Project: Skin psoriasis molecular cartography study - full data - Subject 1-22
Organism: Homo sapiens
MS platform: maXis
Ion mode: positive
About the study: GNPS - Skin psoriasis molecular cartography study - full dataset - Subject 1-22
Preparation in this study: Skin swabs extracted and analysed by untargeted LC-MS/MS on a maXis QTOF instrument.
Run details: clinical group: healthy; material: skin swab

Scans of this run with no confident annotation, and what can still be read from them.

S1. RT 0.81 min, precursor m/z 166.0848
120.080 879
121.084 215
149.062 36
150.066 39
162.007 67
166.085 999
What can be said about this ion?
Likely Phenylalanine, NC(Cc1ccccc1)C(=O)O (C9H11NO2, [M+H]+). A better scan would help confirm this.
Candidates for C9H11NO2 [M+H]+, with the chance of each: Phenylalanine, NC(Cc1ccccc1)C(=O)O 0.80; not listed 0.20
Peaks: 166.085 precursor; 120.080 C8H10N+ phenylalanine immonium

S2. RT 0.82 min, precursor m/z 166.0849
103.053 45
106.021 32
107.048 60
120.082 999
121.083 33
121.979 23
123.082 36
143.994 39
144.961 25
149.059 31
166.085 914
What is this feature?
Tentative composition C9H12NO2+. A better scan would help confirm this.

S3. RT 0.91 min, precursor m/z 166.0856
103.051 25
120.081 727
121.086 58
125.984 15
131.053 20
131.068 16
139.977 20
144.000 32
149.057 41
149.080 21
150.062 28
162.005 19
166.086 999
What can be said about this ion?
Tentative composition C9H12NO2+. A better scan would help confirm this.
Candidates, with the chance of each: Cinnamic acid, O=C(O)C=Cc1ccccc1 as [M+NH4]+ 0.30; Phenylalanine, NC(Cc1ccccc1)C(=O)O as [M+H]+ 0.08; not listed 0.62
Peaks: 166.086 precursor; 120.081 C8H10N+ (CH2O2 lost)

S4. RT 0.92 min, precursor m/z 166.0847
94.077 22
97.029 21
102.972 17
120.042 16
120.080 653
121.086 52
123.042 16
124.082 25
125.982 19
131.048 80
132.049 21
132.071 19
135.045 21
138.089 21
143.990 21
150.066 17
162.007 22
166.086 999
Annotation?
Tentative composition C9H12NO2+. A better scan would help confirm this.
Candidates, with the chance of each: Cinnamic acid, O=C(O)C=Cc1ccccc1 as [M+NH4]+ 0.26; Phenylalanine, NC(Cc1ccccc1)C(=O)O as [M+H]+ 0.07; not listed 0.67
Peaks: 166.086 precursor; 131.048 C9H7O+ (H2O + NH3 lost); 120.080 C8H10N+ (CH2O2 lost)

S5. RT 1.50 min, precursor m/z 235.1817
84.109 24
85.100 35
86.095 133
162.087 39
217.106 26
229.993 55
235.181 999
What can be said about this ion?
C14H23N2O+; most likely C14H22N2O as [M+H]+. No structure assigned. A better scan would help confirm this.
Peaks: 235.181 precursor; 86.095 C5H12N+ (C9H11NO lost); 85.100 C6H13+ (C8H10N2O lost)

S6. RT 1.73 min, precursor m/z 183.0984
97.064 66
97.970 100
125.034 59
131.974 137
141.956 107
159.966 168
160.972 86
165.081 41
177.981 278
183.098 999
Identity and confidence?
Reads as inorganic or metal-containing ion.

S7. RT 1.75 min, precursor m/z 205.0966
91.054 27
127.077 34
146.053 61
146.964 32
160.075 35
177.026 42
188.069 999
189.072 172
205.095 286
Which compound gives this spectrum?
Likely Tryptophan, NC(Cc1c[nH]c2ccccc12)C(=O)O (C11H12N2O2, [M+H]+).
Candidates for C11H12N2O2 [M+H]+, with the chance of each: Tryptophan, NC(Cc1c[nH]c2ccccc12)C(=O)O 0.76; not listed 0.24
Peaks: 205.095 precursor; 188.069 C11H10NO2+ (NH3 lost)

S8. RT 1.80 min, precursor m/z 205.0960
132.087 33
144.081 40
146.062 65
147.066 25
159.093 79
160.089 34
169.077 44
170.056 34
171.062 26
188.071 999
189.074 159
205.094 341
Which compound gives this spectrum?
Tentatively Tryptophan, NC(Cc1c[nH]c2ccccc12)C(=O)O (C11H12N2O2, [M+H]+). A better scan would help confirm this.
Candidates for C11H12N2O2 [M+H]+, with the chance of each: Tryptophan, NC(Cc1c[nH]c2ccccc12)C(=O)O 0.65; not listed 0.35
Peaks: 188.071 C11H10NO2+ (NH3 lost); 169.077 C11H9N2+ (2 H2O lost)

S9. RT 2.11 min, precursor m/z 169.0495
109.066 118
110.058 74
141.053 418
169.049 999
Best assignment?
C8H9O4+; most likely C8H8O4 as [M+H]+. No structure assigned.
Candidates for C8H8O4 [M+H]+, with the chance of each: Citreopyrone C, COc1cc(=O)oc(C=O)c1C 0.14; (2,5-dihydroxy-4-methylphenyl) formate, Cc1cc(O)c(OC=O)cc1O 0.06; 5-(1,3-dioxolan-2-yl)furan-3-carbaldehyde, O=Cc1coc(C2OCCO2)c1 0.04; not listed 0.76
Peaks: 169.049 precursor; 141.053 C7H9O3+ (CO lost)

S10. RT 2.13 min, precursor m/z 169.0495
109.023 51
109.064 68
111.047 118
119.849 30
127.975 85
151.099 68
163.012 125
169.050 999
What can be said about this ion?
The ion is C8H9O4+. A better scan would help confirm this.

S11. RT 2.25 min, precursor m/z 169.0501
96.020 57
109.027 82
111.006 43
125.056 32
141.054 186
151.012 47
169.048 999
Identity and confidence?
C8H9O4+; most likely C8H8O4 as [M+H]+. No structure assigned. A better scan would help confirm this.
Candidates for C8H8O4 [M+H]+, with the chance of each: 2,6-Dimethoxyquinone, COC1=CC(=O)C=C(OC)C1=O 0.30; 2,5-Dimethoxy-1,4-benzoquinone, COC1=CC(=O)C(OC)=CC1=O 0.15; 4,5-dimethoxycyclohexa-3,5-diene-1,2-dione, COC1=CC(=O)C(=O)C=C1OC 0.08; 3,5-dimethoxycyclohexa-3,5-diene-1,2-dione, COC1=CC(=O)C(=O)C(OC)=C1 0.05; not listed 0.42
Peaks: 169.048 precursor; 141.054 C7H9O3+ (CO lost); 96.020 C5H4O2+•

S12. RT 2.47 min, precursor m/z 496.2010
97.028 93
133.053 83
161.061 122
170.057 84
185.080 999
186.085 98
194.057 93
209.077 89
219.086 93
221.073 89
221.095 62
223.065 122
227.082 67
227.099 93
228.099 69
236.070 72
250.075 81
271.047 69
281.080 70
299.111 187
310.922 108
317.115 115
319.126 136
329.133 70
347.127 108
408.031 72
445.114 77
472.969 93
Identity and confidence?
C20H34NO13+; most likely C20H30O13 as [M+NH4]+. No structure assigned.
Peaks: 319.126 C13H21NO8+•; 299.111 C14H19O7+ (C6H15NO6 lost); 236.070 C15H10NO2+; 221.095 C16H13O+; 219.086 C9H15O6+; 185.080 C9H13O4+; 97.028 C5H5O2+

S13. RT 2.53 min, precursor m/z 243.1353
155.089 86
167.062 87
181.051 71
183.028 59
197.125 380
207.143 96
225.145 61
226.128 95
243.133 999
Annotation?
The ion is C11H19N2O4+. A better scan would help confirm this.

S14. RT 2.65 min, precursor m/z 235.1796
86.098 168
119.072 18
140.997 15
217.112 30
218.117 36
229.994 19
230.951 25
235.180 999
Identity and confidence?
Tentative composition C14H23N2O+. A better scan would help confirm this.

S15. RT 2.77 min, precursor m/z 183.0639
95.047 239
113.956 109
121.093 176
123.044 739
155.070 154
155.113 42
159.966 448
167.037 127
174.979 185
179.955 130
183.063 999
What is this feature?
Losses from the precursor: CO to 155.070, C2H4O2 to 123.044. Formula: undetermined. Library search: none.

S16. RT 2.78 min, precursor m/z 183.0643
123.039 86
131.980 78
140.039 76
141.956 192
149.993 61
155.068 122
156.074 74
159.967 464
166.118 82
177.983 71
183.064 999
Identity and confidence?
The ion is C9H11O4+. A better scan would help confirm this.

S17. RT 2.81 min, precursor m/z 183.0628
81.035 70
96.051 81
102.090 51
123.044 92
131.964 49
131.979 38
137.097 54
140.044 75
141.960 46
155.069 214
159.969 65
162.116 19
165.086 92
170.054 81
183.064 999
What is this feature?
By mass alone: 140.044 C5H6N3O2+. Formula: undetermined. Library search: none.

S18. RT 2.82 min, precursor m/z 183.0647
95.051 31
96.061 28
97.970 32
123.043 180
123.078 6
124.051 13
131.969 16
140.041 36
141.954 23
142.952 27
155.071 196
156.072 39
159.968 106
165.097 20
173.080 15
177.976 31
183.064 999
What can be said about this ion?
Tentatively Syringaldehyde, COc1cc(C=O)cc(OC)c1O (C9H10O4, [M+H]+). A better scan would help confirm this.
Candidates for C9H10O4 [M+H]+, with the chance of each: Syringaldehyde, COc1cc(C=O)cc(OC)c1O 0.55; not listed 0.45
Peaks: 183.064 precursor; 155.071 C8H11O3+ (CO lost); 123.043 C7H7O2+ (C2H4O2 lost)

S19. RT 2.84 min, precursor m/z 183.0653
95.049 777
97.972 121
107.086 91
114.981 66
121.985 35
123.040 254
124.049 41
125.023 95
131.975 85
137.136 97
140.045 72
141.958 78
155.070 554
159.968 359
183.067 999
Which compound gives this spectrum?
Tentatively Syringaldehyde, COc1cc(C=O)cc(OC)c1O (C9H10O4, [M+H]+).
Candidates for C9H10O4 [M+H]+, with the chance of each: Syringaldehyde, COc1cc(C=O)cc(OC)c1O 0.57; not listed 0.43
Peaks: 183.067 precursor; 155.070 C8H11O3+ (CO lost); 125.023 C6H5O3+ (C3H6O lost); 95.049 C6H7O+ (C3H4O3 lost)
